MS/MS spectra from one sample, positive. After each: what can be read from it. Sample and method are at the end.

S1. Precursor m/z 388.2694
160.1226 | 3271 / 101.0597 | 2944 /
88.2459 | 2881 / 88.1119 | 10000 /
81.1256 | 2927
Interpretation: Ion formula probably C20H38NO6+. A better scan would help confirm this. Estimated probability 0.89. The spectrum may be mixed. Retention 169 s. Energy setting: 30.
Annotated peaks: 88.1119: C5H14N+; 101.0597: C5H9O2+

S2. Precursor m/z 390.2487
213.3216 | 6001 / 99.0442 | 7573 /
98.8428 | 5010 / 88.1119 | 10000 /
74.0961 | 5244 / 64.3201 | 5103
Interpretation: Ion formula probably C19H36NO7+. A better scan would help confirm this. Estimated probability 0.82. Retention 170 s. Energy setting: 30.
Annotated peaks: 74.0961: C4H12N+; 88.1119: C5H14N+; 99.0442: C5H7O2+

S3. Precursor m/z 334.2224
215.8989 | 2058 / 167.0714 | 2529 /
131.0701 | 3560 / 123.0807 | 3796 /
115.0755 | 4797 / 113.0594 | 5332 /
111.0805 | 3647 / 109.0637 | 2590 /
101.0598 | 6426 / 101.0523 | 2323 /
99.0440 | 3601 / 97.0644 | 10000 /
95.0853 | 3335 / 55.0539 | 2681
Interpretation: Likely formula C16H28O6 ([M+NH4]+, ion C16H32NO6+). Estimated probability 0.75. The spectrum may be mixed. Retention 170 s. Energy setting: 30.
Annotated peaks: 55.0539: C4H7+; 95.0853: C7H11+; 97.0644: C6H9O+; 99.0440: C5H7O2+; 101.0598: C5H9O2+; 109.0637: C7H9O+; 111.0805: C7H11O+; 113.0594: C6H9O2+; 115.0755: C6H11O2+; 123.0807: C8H11O+; 131.0701: C6H11O3+

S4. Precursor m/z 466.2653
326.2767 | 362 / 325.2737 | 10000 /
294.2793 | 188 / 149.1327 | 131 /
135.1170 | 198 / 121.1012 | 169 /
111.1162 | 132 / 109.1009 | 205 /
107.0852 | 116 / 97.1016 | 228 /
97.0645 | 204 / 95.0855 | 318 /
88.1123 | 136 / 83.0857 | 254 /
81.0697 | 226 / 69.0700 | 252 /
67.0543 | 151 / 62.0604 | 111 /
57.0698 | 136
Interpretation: Formula candidates: C21H40NO10+ (90% of fragment height). If right, neutral C21H36O10, [M+NH4]+. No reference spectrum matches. The spectrum may be mixed. Retention 171 s. Energy setting: 30.

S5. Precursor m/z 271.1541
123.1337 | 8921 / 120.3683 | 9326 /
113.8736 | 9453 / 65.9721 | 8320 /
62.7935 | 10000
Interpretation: Ion formula probably C14H23O5+. Another ion of the same compound would help confirm this. Much of the strong signal is not assigned to this ion. The spectrum may be mixed. Retention 170 s. Energy setting: 30.

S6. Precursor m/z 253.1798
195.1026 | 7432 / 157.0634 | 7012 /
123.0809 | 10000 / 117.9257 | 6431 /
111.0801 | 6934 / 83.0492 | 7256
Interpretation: Ion formula probably C15H25O3+. Estimated probability 0.87. Retention 171 s. Energy setting: 30.
Structure candidates for C15H24O3 [M+H]+, most likely first: VLP T, CCC(C)CCCCc1cc(OC)c(C)c(=O)o1: 0.08; 2,2,11-trimethyldodec-10-ene-3,6,9-trione, CC(C)=CC(=O)CCC(=O)CCC(=O)C(C)(C)C: 0.04; none of these: 0.88
Annotated peaks: 83.0492: C5H7O+; 111.0801: C7H11O+; 123.0809: C8H11O+

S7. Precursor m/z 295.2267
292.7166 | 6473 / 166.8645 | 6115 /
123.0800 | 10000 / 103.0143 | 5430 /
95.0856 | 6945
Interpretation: The ion is C18H31O3+. The spectrum may be mixed. Retention 171 s. Energy setting: 30.

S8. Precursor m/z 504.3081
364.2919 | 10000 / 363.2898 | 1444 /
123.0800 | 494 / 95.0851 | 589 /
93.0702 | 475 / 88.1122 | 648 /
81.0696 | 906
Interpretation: Ion formula probably C25H47NO7P+. A better scan would help confirm this. Retention 169 s. Energy setting: 30.

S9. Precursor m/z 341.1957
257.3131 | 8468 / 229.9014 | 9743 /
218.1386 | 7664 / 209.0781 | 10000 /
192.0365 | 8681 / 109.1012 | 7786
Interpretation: Ion formula probably C18H29O6+. A better scan would help confirm this. The spectrum may be mixed. Retention 170 s. Energy setting: 30.

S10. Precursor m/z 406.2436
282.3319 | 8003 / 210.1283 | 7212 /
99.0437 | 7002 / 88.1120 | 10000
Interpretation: Ion formula probably C19H36NO8+. A better scan would help confirm this. Estimated probability 0.86. Retention 172 s. Energy setting: 30.
Annotated peaks: 88.1120: C5H14N+; 99.0437: C5H7O2+; 210.1283: C15H16N+

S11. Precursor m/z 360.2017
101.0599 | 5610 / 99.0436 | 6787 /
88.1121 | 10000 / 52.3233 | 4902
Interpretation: Ion formula probably C17H30NO7+. Estimated probability 0.85. The spectrum may be mixed. Retention 169 s. Energy setting: 30.
Annotated peaks: 88.1121: C5H14N+; 99.0436: C5H7O2+; 101.0599: C5H9O2+

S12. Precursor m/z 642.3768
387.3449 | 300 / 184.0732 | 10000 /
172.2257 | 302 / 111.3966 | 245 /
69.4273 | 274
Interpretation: Ion formula probably C33H57NO9P+. A better scan would help confirm this. Estimated probability 0.71. Retention 171 s. Energy setting: 30.
Annotated peaks: 184.0732: C5H15NO4P+

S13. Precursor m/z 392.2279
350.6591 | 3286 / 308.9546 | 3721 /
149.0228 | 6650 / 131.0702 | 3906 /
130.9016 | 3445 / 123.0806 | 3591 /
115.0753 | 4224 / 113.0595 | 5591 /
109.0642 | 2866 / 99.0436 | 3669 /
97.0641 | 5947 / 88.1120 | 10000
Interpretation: Ion formula probably C18H34NO8+. Estimated probability 0.69. Retention 170 s. Energy setting: 30.
Annotated peaks: 97.0641: C6H9O+; 99.0436: C5H7O2+; 109.0642: C7H9O+; 113.0595: C6H9O2+; 115.0753: C6H11O2+; 123.0806: C8H11O+; 131.0702: C6H11O3+; 149.0228: C8H5O3+

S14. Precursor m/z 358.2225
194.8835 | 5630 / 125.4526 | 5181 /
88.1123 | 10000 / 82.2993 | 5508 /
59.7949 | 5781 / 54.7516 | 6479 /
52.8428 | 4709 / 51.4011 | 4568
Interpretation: Ion formula probably C18H32NO6+. Another ion of the same compound would help confirm this. Much of the strong signal is not assigned to this ion. Retention 169 s. Energy setting: 30.

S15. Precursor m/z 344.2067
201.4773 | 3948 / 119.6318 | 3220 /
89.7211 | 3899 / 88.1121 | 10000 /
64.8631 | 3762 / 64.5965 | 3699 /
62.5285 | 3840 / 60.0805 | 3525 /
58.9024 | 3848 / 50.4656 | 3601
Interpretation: Ion formula probably C17H30NO6+. Much of the strong signal is not assigned to this ion. The spectrum may be mixed. Retention 169 s. Energy setting: 30.

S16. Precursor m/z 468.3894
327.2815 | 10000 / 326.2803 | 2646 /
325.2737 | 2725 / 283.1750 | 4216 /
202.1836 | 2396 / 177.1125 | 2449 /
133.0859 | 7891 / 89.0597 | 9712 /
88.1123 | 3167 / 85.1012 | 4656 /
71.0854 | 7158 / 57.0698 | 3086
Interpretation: Ion formula probably C24H54NO7+. Estimated probability 0.76. The spectrum may be mixed. Retention 170 s. Energy setting: 30.
Annotated peaks: 57.0698: C4H9+; 71.0854: C5H11+; 85.1012: C6H13+; 283.1750: C12H27O7+

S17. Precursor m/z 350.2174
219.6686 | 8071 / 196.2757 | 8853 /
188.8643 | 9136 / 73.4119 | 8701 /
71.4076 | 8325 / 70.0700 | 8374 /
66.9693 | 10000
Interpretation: Ion formula probably C16H32NO7+. A better scan would help confirm this. Much of the strong signal is not assigned to this ion. Retention 172 s. Energy setting: 30.

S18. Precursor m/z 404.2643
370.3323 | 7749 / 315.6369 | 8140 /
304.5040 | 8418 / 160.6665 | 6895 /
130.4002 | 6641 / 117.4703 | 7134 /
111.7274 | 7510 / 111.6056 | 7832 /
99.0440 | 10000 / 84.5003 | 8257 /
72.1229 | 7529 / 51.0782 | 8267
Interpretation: Ion formula probably C20H38NO7+. A better scan would help confirm this. Much of the strong signal is not assigned to this ion. The spectrum may be mixed. Retention 170 s. Energy setting: 30.

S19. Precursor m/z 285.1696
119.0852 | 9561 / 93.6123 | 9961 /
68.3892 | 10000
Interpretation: Ion formula probably C15H25O5+. A better scan would help confirm this. Much of the strong signal is not assigned to this ion. The spectrum may be mixed. Retention 171 s. Energy setting: 30.

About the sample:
Organism or sample type: Caenorhabditis elegans
Acquired on: Thermo Orbitrap ID-X Tribrid
Genotype: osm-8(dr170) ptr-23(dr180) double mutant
Method: positive mode lipidomics, C18
Material: whole worms (day 1 adults)
Time: day 1 adult
Medium: NGM plates with OP50, 51 mM NaCl
This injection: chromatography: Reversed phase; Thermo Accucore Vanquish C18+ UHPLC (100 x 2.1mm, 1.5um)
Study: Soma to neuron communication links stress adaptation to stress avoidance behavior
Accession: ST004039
